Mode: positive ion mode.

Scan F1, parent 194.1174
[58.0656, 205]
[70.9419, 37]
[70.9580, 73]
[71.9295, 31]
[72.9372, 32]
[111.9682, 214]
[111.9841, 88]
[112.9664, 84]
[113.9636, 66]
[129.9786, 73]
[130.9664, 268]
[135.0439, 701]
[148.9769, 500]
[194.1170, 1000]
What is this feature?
Likely formula C11H16NO2 ([M]+, ion C11H16NO2+). Retention time: 8.9 min.

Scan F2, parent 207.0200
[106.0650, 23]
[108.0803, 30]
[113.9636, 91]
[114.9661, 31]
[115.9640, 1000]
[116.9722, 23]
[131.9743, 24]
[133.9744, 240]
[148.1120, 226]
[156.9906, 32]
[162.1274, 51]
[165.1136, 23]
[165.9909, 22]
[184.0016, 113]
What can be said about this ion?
Reads as inorganic or metal-containing ion. This scan alone may not settle the call. Retention time: 8.9 min.

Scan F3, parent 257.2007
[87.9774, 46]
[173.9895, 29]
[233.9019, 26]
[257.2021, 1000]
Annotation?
Ion formula probably C17H25N2+. Another ion of the same compound would help confirm this. Retention time: 8.9 min.

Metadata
Acquired on: Q Exactive
Run type: blank
Method: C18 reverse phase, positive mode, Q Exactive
Project: CMI - SEED - Cecum Metabolomics
Tags: rat, cecum, SEED, CMI
MassIVE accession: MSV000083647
